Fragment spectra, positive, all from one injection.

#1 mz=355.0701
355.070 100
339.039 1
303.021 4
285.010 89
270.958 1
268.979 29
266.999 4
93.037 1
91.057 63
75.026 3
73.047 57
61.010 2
Likely siloxane background ion. Eluted at 192 s. CE 35.

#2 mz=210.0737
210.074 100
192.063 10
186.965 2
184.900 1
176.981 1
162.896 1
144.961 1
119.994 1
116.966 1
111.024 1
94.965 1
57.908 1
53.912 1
Best ion formula, uncertain: C8H13NNaO4+. Eluted at 193 s. CE 35.
Assigned peaks: 210.074 = C8H13NNaO4+ precursor | 192.063 = C8H11NNaO3+ (H2O lost)

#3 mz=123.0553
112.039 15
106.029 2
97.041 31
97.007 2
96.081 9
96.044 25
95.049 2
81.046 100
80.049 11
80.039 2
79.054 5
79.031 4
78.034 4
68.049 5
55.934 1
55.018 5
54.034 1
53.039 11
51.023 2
Composition C6H7N2O+; not identified further. Some main peaks are unassigned, so the spectrum may be mixed. Eluted at 193 s. CE 35.

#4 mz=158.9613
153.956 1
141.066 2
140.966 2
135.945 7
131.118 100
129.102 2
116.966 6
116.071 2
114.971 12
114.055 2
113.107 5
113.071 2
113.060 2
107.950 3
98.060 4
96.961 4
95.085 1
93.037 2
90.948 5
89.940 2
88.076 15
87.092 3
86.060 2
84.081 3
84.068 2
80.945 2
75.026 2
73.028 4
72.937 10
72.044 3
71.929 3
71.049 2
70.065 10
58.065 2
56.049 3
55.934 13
Reads as iron adduct ion (FeC3H5NO3+). The spectrum may be mixed. Eluted at 189 s. CE 35.

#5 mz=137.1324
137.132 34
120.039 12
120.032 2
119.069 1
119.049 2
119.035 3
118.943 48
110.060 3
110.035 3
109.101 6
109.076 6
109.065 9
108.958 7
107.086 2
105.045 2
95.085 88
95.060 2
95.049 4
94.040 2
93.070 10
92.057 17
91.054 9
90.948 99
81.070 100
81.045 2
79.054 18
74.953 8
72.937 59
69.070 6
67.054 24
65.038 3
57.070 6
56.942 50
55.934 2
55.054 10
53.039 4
Composition C10H17+; not identified further. The spectrum may be mixed. Eluted at 177 s. CE 35.

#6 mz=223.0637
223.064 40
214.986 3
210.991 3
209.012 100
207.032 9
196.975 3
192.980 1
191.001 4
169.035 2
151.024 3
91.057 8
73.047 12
Likely metal adduct ion. Eluted at 175 s. CE 35.

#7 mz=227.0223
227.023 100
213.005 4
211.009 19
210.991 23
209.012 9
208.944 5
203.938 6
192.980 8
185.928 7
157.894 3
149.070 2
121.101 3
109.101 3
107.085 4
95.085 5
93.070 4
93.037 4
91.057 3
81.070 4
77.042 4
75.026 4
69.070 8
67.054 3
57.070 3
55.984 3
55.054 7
Mass differences fit H2O to 209.012. By mass alone: 69.070 C5H9+, 67.054 C5H7+, 57.070 C4H9+, 55.054 C4H7+. No confident formula. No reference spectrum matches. Eluted at 177 s. CE 35.

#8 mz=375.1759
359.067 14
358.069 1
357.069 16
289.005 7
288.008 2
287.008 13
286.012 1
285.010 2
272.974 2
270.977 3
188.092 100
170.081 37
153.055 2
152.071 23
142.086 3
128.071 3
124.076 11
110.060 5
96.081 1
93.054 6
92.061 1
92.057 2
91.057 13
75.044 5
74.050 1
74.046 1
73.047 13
Best ion formula, uncertain: C16H27N2O8+. Eluted at 196 s. CE 35.
Assigned peaks: 188.092 = C8H14NO4+ | 170.081 = C8H12NO3+ | 152.071 = C8H10NO2+ | 124.076 = C7H10NO+ | 110.060 = C6H8NO+ | 93.054 = C3H9O3+ | 75.044 = C3H7O2+

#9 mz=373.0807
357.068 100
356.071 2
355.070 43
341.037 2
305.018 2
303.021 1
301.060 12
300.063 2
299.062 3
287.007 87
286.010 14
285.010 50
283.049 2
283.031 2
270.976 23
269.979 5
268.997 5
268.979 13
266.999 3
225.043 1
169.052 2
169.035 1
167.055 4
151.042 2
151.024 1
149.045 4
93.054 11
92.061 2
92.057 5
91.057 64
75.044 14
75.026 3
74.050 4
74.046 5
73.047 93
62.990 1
Likely siloxane background ion. The spectrum may be mixed. Eluted at 172 s. CE 35.

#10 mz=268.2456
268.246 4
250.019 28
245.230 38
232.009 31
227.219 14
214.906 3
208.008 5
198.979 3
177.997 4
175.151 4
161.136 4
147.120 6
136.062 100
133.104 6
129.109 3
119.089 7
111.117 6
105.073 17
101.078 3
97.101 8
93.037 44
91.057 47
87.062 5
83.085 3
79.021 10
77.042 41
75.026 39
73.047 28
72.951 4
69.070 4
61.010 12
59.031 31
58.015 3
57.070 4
No confident formula. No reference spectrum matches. The spectrum may be mixed. Eluted at 192 s. CE 35.

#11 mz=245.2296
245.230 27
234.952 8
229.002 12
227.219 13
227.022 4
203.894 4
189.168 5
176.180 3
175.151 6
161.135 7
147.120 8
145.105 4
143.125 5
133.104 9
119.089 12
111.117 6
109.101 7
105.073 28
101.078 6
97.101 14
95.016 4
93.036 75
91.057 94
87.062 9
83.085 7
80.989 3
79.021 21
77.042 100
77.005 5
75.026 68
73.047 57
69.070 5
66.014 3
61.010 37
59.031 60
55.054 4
Mass differences fit H2O to 227.219. No confident formula. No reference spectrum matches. Eluted at 185 s. CE 35.

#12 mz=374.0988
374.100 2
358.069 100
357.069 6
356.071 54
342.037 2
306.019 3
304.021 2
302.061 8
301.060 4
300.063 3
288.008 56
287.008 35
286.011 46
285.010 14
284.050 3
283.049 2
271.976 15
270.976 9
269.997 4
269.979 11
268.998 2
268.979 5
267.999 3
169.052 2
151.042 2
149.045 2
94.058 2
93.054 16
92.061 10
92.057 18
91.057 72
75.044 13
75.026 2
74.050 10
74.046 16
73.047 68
By mass alone: 93.054 C3H9O3+, 75.044 C3H7O2+. No confident formula. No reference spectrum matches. Eluted at 190 s. CE 35.

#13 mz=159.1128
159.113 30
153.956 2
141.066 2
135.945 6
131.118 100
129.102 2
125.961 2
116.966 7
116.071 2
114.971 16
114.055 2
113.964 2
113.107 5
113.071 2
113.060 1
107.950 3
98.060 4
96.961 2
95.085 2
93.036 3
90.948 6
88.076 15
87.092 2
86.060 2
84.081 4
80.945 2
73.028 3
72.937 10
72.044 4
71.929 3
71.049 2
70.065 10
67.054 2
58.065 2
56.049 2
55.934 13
[M+H]+ of C7H14N2O2; a weak lead is 4-(2-hydroxyethyl)piperazine-1-carbaldehyde, O=CN1CCN(CCO)CC1 or something close to it. Eluted at 184 s. CE 35.
Assigned peaks: 159.113 = C7H15N2O2+ precursor | 131.118 = C6H15N2O+ (CO lost) | 113.107 = C6H13N2+ (CH2O2 lost) | 98.060 = C5H8NO+ (C2H7NO lost) | 88.076 = C4H10NO+ (C3H5NO lost) | 84.081 = C5H10N+ (C2H5NO2 lost) | 70.065 = C4H8N+ (C3H7NO2 lost)
Ranked candidates for C7H14N2O2 [M+H]+: 4-(2-hydroxyethyl)piperazine-1-carbaldehyde, O=CN1CCN(CCO)CC1: 42% | 2-(2-hydroxyethyl)piperazine-1-carbaldehyde, O=CN1CCNCC1CCO: 3% | not listed: 55%

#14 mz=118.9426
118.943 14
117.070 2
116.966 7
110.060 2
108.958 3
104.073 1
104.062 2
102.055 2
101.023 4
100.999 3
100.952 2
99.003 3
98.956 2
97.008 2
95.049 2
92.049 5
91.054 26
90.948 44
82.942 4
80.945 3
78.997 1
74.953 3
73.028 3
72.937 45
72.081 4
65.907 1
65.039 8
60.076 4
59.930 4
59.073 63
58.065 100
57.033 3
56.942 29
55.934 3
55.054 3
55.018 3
Reads as iron adduct ion (FeCH3O3+). A better scan would help confirm this. Eluted at 183 s. CE 35.

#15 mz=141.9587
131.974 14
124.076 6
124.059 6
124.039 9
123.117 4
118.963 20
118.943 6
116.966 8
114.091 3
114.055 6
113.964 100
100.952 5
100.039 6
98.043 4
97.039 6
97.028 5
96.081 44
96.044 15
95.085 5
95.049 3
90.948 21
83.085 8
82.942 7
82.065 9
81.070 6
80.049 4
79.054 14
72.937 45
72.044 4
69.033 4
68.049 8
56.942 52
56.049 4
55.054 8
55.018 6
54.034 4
Reads as iron adduct ion (FeC3H4NO2+). Eluted at 192 s. CE 35.

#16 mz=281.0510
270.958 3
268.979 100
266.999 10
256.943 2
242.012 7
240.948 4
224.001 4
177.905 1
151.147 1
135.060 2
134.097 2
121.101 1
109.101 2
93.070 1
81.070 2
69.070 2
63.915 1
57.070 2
Likely inorganic or metal-containing ion. Eluted at 198 s. CE 35.

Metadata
Species: Homo sapiens
Acquired on: Thermo Orbitrap Fusion Lumos Tribrid
Run details: material: pre-infusion CD19 CAR-T cells; clinical group: leukemia; method: reversed-phase positive mode; sample source: CAR-T cells; outcome: Short term responders
Title: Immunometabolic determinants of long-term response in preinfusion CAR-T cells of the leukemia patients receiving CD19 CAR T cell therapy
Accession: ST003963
